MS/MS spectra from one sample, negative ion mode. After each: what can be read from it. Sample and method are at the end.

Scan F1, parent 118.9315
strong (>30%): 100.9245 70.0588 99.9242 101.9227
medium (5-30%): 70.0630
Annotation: Likely inorganic or metal-containing ion. The spectrum may be mixed. Observed at 2.5 min. CE 21.5.

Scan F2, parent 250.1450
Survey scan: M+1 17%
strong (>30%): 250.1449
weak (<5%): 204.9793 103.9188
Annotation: Likely inorganic or metal-containing ion. A better scan would help confirm this. Observed at 2.5 min. CE 21.5.

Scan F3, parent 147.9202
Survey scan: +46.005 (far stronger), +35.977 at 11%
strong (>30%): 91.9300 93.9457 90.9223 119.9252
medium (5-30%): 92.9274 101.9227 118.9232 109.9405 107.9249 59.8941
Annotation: Likely inorganic or metal-containing ion. Observed at 2.5 min. CE 21.5.

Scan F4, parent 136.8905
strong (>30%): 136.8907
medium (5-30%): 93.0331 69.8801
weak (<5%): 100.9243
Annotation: Likely inorganic or metal-containing ion. A better scan would help confirm this. Observed at 2.5 min. CE 21.5.

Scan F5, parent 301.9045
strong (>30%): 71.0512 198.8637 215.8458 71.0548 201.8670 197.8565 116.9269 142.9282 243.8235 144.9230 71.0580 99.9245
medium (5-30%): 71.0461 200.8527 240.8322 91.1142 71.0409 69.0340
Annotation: Likely inorganic or metal-containing ion. Observed at 2.5 min. CE 21.5.

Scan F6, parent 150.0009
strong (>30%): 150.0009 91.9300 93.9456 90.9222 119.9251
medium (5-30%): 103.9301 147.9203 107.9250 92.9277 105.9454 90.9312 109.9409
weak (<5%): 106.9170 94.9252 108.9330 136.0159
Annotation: Likely inorganic or metal-containing ion. The spectrum may be mixed. Observed at 2.5 min. CE 21.5.

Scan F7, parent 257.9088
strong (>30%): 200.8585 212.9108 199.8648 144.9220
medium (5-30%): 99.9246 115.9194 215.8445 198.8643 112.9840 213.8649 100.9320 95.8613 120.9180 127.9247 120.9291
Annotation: Likely inorganic or metal-containing ion. Observed at 2.5 min. CE 21.5.

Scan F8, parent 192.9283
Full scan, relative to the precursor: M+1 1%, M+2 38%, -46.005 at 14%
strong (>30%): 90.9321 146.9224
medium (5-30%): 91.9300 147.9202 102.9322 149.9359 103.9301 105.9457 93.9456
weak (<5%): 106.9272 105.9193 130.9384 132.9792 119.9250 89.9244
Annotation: Likely inorganic or metal-containing ion. Observed at 2.5 min. CE 21.5.

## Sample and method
Species: Solanum lycopersicum
Mass spectrometer: Thermo Q Exactive Plus Orbitrap
This injection: treatment: control (no waterlogging); method: C30 reversed phase, negative mode; strain: Moneymaker; extract: isopropanol/chloroform/methanol lipid extraction; material: roots; chromatography: Reversed phase; Thermo Accucore C30 (150 x 2.1mm,2.6um)
Data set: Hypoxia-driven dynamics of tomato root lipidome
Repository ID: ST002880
